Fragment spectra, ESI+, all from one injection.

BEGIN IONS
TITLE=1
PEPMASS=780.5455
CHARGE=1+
54.967 3
57.071 7 C4H9+
59.061 18
71.086 21 C5H11+
71.979 4
82.967 3
85.102 29 C6H13+
87.045 28 C4H7O2+
89.061 100 C4H9O2+
91.928 6
91.933 15
121.065 20 C8H9O+
131.071 6 C6H11O3+
133.086 58 C6H13O3+
135.081 5 C9H11O+
147.081 6 C10H11O+
149.097 7 C10H13O+
163.935 3
165.091 5 C10H13O2+
177.112 6 C8H17O4+
238.228 4
261.221 16 C18H29O+
266.926 3
305.247 17 C20H33O2+
349.272 4
585.403 4
763.529 10 C40H75O13+ (NH3 lost)
780.548 43 precursor
END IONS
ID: Best ion formula, uncertain: C40H78NO13+. tR 207 s.

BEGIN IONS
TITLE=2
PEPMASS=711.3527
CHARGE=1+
59.061 100 C2H7N2+
89.061 10
91.930 2
133.087 4
281.167 7
325.194 3
695.419 4
711.351 23 precursor
END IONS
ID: Best ion formula, uncertain: C35H57N2O9P2+. This ion alone may not settle the call. tR 210 s.

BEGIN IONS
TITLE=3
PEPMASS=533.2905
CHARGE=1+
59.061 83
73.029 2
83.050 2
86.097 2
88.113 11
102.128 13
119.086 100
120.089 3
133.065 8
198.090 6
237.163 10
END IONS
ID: Small ions: 119.086 C9H11+, 102.128 C6H16N+, 88.113 C5H14N+, 59.061 C2H7N2+. tR 204 s.

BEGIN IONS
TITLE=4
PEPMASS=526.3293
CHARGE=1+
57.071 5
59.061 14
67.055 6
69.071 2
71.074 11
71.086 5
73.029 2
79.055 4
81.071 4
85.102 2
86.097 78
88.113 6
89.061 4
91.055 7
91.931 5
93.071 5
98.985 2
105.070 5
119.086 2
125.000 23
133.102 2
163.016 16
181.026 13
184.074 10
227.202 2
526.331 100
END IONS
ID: Small ions: 105.070 C8H9+, 93.071 C7H9+, 91.055 C7H7+, 88.113 C5H14N+, 86.097 C5H12N+, 79.055 C6H7+, 71.086 C5H11+, 67.055 C5H7+, 59.061 C2H7N2+, 57.071 C4H9+. tR 206 s.

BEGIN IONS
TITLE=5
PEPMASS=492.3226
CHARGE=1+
57.071 16 C4H9+
59.061 60
60.082 3
83.050 5 C5H7O+
85.029 10
88.113 10
91.931 6
102.128 7
251.047 88 C12H12O4P+
252.050 6
307.110 75 C16H20O4P+ (C12H27N lost)
308.112 5
315.126 2
321.030 12
363.172 100 C20H28O4P+ (C8H19N lost)
364.176 15
377.091 16
419.235 44 C24H36O4P+ (C4H11N lost)
419.288 2
420.237 9
433.154 7
475.298 52 C28H44O4P+ (NH3 lost)
476.303 12
END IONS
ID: Ion C28H47NO4P+, likely [M+NH4]+ of C28H43O4P; structure open. tR 209 s.
Possible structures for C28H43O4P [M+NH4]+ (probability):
  bis(2,4-ditert-butylphenyl) hydrogen phosphate, CC(C)(C)c1ccc(OP(=O)(O)Oc2ccc(C(C)(C)C)cc2C(C)(C)C)c(C(C)(C)C)c1 0.50
  bis(3,5-ditert-butylphenyl) hydrogen phosphate, CC(C)(C)c1cc(OP(=O)(O)Oc2cc(C(C)(C)C)cc(C(C)(C)C)c2)cc(C(C)(C)C)c1 0.04
  bis(2,6-ditert-butylphenyl) hydrogen phosphate, CC(C)(C)c1cccc(C(C)(C)C)c1OP(=O)(O)Oc1c(C(C)(C)C)cccc1C(C)(C)C 0.04
  bis(2,3-ditert-butylphenyl) hydrogen phosphate, CC(C)(C)c1cccc(OP(=O)(O)Oc2cccc(C(C)(C)C)c2C(C)(C)C)c1C(C)(C)C 0.04
  not listed 0.38

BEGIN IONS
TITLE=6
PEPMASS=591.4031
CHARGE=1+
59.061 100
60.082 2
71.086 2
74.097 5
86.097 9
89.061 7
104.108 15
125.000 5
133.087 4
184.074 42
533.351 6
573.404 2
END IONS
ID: Small ions: 104.108 C5H14NO+, 89.061 C4H9O2+, 86.097 C5H12N+, 74.097 C4H12N+, 59.061 C2H7N2+. tR 210 s.

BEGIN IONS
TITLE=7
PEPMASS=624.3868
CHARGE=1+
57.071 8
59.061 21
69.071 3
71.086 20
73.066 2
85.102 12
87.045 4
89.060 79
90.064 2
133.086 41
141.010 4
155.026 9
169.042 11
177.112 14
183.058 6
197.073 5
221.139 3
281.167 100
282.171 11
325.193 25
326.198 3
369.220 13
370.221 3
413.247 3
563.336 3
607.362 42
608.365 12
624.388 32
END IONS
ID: Mass differences fit NH3 to 607.362. Small ions: 89.060 C4H9O2+, 85.102 C6H13+, 71.086 C5H11+, 59.061 C2H7N2+, 57.071 C4H9+. Commonly read as 89.060 (polyethylene glycol unit), though other structures fit. tR 212 s.

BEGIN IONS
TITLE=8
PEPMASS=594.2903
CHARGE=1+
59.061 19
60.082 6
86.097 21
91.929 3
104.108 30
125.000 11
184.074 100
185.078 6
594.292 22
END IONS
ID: Small ions: 104.108 C5H14NO+, 86.097 C5H12N+, 60.082 C3H10N+, 59.061 C2H7N2+. Commonly read as 104.108 (choline), though other structures fit. tR 211 s.

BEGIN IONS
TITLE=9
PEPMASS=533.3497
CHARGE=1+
59.061 100 C2H7N2+
86.097 6 C5H12N+
88.113 6 C5H14N+
91.934 2
102.128 4
104.108 7 C5H14NO+
119.086 17 C9H11+
139.015 4
198.090 16 C6H17NO4P+
237.165 2
END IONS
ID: Best ion formula, uncertain: C30H50N2O4P+. This ion alone may not settle the call. tR 206 s.

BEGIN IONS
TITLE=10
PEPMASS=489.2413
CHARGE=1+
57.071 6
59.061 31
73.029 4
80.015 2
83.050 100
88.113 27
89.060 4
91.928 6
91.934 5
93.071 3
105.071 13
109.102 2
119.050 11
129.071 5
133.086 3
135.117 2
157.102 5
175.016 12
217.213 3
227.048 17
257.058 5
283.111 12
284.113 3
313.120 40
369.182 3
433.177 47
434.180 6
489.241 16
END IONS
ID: Small ions: 157.102 C12H13+, 105.071 C8H9+, 88.113 C5H14N+, 59.061 C2H7N2+, 57.071 C4H9+. tR 204 s.

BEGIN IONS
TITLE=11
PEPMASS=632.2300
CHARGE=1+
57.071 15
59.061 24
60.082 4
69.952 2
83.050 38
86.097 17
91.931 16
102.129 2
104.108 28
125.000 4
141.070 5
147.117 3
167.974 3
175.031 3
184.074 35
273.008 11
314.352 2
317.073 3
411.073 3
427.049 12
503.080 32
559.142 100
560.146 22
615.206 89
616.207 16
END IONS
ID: Mass differences fit NH3 to 615.206. Small ions: 104.108 C5H14NO+, 86.097 C5H12N+, 59.061 C2H7N2+, 57.071 C4H9+. Commonly read as 104.108 (choline), though other structures fit. Ranked ion formulas (unconfirmed): C27H36F2N3O12+ (score 0.43, explains 95%); C30H35FN3O11+ (score 0.09, explains 95%). tR 208 s.

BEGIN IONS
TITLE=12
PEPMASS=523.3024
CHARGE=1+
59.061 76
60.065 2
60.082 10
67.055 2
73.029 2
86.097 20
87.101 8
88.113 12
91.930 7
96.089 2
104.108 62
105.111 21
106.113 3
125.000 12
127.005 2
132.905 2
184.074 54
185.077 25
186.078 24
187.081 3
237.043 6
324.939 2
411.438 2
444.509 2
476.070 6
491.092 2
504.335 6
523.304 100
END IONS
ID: Small ions: 104.108 C5H14NO+, 88.113 C5H14N+, 86.097 C5H12N+, 60.082 C3H10N+, 59.061 C2H7N2+. Commonly read as 104.108 (choline), though other structures fit. tR 207 s.

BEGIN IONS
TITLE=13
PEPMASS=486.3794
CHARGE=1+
57.071 9 C4H9+
59.061 21
71.086 15 C5H11+
85.102 7 C6H13+
88.113 100
89.061 13
89.116 29
91.928 2
91.933 6
121.065 10 C8H9O+
133.087 7
165.091 7 C10H13O2+
247.207 2
315.181 13 C16H27O6+ (C11H25N lost)
441.321 15 C25H45O6+ (C2H7N lost)
486.381 58 precursor
END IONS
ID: Best ion formula, uncertain: C27H52NO6+. tR 211 s.

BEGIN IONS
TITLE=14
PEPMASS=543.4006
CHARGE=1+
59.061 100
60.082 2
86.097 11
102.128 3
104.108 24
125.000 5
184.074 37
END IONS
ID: Small ions: 104.108 C5H14NO+, 86.097 C5H12N+, 59.061 C2H7N2+. Commonly read as 104.108 (choline), though other structures fit. tR 205 s.

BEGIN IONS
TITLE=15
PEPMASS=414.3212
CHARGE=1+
57.071 10 C4H9+
71.086 38 C5H11+
85.102 20 C6H13+
89.060 49
91.055 2
93.071 8 C7H9+
119.086 2
121.065 62 C8H9O+
122.068 3
133.086 17
147.081 5 C10H11O+
165.091 29 C10H13O2+
166.094 2
177.113 5
183.102 3
209.118 7 C12H17O3+
247.206 4
271.154 100 C14H23O5+ (C9H21N lost)
272.158 11
291.232 3
397.296 27 C23H41O5+ (NH3 lost)
398.299 6
END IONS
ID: Ion C23H44NO5+, likely [M+NH4]+ of C23H40O5; structure open. tR 212 s.
Possible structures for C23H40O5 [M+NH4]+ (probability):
  CCCCCCC(C)(C)c1ccc(OCCOCCOCCOCCO)cc1 0.30
  not listed 0.70

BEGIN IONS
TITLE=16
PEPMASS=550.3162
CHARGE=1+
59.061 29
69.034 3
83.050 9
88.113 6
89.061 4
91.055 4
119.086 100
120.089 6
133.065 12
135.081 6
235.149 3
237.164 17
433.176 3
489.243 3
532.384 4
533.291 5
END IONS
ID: Ranked ion formulas (unconfirmed): C23H42F2N7O6+ (score 0.53, explains 96%); C28H44N3O8+ (score 0.15, explains 91%); C25H48N3O8S+ (score 0.09, explains 96%). The first would be C23H41F2N7O6 as [M+H]+. Assuming C23H42F2N7O6+: assigned ions: 533.291 C23H39F2N6O6+, 119.086 C9H11+, 88.113 C5H14N+, 83.050 C5H7O+, 59.061 C2H7N2+. tR 206 s.

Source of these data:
Organism: Homo sapiens
Instrument: Q-Exactive
Preparation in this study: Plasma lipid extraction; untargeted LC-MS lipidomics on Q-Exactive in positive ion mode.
Method: positive mode LC-MS, Q-Exactive
Material: plasma
Clinical group: normal control
Study: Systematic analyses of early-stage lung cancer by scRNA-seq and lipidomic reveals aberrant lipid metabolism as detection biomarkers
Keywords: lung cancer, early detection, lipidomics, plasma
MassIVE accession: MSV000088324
